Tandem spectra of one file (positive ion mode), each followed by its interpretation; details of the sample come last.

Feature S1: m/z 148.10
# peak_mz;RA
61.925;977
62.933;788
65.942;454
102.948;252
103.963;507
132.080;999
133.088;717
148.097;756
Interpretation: Reads as inorganic or metal-containing ion. This scan alone may not settle the call. (p = 0.78). tR 18.1 min.

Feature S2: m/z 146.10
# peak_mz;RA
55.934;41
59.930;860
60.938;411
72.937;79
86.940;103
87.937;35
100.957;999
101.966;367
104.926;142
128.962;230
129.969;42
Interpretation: Reads as inorganic or metal-containing ion. (p = 0.80). tR 18.1 min.

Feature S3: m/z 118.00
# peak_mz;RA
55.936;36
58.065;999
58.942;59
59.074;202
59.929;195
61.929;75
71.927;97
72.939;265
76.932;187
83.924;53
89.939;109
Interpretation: Reads as inorganic or metal-containing ion. This scan alone may not settle the call. (p = 0.78). tR 18.1 min.

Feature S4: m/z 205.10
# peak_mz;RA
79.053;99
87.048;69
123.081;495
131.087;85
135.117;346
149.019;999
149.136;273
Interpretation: Formula: undetermined. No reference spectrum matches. tR 18.1 min.

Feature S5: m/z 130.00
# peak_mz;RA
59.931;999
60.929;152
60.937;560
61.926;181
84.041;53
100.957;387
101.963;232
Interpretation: Reads as inorganic or metal-containing ion. (p = 0.80). tR 18.1 min.

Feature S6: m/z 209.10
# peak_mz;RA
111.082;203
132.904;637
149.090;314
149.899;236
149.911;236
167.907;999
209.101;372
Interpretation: Reads as inorganic or metal-containing ion. This scan alone may not settle the call. (p = 0.78) The spectrum may be mixed. tR 18.1 min.

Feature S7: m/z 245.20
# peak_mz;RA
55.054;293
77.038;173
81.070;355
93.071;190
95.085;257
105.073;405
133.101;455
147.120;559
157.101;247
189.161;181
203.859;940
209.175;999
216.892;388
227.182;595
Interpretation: Reads as inorganic or metal-containing ion. This scan alone may not settle the call. (p = 0.78) The spectrum may be mixed. tR 18.1 min.

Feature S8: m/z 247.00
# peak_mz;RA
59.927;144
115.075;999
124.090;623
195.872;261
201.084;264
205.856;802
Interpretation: Reads as inorganic or metal-containing ion. This scan alone may not settle the call. (p = 0.78). tR 18.1 min.

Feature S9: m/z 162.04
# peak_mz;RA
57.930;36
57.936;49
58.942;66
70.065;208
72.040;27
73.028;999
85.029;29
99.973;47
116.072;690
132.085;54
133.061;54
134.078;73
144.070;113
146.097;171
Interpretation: Formula: undetermined. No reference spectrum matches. tR 18.1 min.

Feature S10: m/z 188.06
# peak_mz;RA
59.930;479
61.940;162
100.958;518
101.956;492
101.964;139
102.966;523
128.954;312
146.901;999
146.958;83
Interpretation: Reads as inorganic or metal-containing ion. (p = 0.80). tR 18.1 min.

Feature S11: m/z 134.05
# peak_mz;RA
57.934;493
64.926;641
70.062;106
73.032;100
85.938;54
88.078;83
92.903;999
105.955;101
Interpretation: Reads as inorganic or metal-containing ion. (p = 0.80). tR 18.1 min.

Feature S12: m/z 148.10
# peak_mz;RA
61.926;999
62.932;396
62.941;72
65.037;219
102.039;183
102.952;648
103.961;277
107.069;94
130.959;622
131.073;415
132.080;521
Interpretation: Reads as inorganic or metal-containing ion. (p = 0.80). tR 18.1 min.

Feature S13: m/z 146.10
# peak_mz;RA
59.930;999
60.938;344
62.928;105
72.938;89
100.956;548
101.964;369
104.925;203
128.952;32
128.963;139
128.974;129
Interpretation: Reads as inorganic or metal-containing ion. (p = 0.80). tR 18.2 min.

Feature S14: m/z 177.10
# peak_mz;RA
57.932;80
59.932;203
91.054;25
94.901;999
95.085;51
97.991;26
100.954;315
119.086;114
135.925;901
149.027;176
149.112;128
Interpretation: Formula: undetermined. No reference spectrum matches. tR 18.2 min.

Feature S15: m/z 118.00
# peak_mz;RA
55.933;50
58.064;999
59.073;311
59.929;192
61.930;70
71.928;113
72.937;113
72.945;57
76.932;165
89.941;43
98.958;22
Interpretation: Reads as inorganic or metal-containing ion. This scan alone may not settle the call. (p = 0.78). tR 18.2 min.

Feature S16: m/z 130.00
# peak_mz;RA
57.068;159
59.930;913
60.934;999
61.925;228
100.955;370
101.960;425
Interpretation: Reads as inorganic or metal-containing ion. (p = 0.80). tR 18.2 min.

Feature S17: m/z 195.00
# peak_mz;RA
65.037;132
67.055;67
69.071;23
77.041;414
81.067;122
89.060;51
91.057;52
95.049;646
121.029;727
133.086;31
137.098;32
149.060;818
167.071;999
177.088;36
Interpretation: Formula: undetermined. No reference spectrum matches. tR 18.2 min.

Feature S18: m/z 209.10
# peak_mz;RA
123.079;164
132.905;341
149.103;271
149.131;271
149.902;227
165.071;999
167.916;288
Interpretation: Reads as inorganic or metal-containing ion. This scan alone may not settle the call. (p = 0.78). tR 18.2 min.

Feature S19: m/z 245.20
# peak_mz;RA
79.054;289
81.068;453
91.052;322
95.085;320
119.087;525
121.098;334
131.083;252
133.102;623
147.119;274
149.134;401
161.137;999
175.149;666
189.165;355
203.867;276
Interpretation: Reads as inorganic or metal-containing ion. This scan alone may not settle the call. (p = 0.78) The spectrum may be mixed. tR 18.2 min.

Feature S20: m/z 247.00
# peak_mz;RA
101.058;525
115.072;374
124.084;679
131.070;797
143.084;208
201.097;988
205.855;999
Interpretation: Reads as inorganic or metal-containing ion. This scan alone may not settle the call. (p = 0.78). tR 18.2 min.

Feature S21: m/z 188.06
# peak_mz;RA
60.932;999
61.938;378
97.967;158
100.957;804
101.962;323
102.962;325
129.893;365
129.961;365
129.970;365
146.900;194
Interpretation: Reads as inorganic or metal-containing ion. (p = 0.80). tR 18.2 min.

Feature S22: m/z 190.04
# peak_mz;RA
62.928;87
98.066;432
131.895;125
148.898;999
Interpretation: Reads as inorganic or metal-containing ion. This scan alone may not settle the call. (p = 0.78). tR 18.2 min.

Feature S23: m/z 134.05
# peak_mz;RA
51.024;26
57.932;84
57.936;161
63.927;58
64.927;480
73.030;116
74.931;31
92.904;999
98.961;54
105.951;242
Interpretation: Reads as inorganic or metal-containing ion. (p = 0.80). tR 18.2 min.

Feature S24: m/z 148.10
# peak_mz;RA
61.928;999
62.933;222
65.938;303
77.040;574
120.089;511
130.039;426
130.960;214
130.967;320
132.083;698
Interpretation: Reads as inorganic or metal-containing ion. This scan alone may not settle the call. (p = 0.78). tR 18.2 min.

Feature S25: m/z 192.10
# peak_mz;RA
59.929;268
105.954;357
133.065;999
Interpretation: Reads as inorganic or metal-containing ion. This scan alone may not settle the call. (p = 0.78). tR 18.2 min.

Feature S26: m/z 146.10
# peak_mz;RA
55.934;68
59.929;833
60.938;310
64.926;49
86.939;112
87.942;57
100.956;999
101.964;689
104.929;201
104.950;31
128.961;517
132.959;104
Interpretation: Reads as inorganic or metal-containing ion. (p = 0.80). tR 18.2 min.

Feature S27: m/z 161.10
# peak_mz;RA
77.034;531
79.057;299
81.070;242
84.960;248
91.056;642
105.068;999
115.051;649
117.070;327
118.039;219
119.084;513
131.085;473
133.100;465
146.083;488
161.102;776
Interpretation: Formula: undetermined. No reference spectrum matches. tR 18.2 min.

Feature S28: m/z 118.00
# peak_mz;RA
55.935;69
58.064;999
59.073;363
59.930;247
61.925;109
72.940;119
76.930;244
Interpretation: Reads as inorganic or metal-containing ion. This scan alone may not settle the call. (p = 0.78). tR 18.2 min.

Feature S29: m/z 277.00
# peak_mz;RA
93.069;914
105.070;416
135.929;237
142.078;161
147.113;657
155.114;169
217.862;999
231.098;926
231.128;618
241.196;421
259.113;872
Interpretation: Formula: undetermined. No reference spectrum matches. tR 18.2 min.

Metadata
Species: Mus musculus
Acquired on: ABI Sciex 5600 TripleTOF
Preparation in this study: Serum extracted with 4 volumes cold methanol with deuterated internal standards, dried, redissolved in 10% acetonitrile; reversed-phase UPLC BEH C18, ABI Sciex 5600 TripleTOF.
Genotype: wild type
Material: serum
Treatment: PCB126
Data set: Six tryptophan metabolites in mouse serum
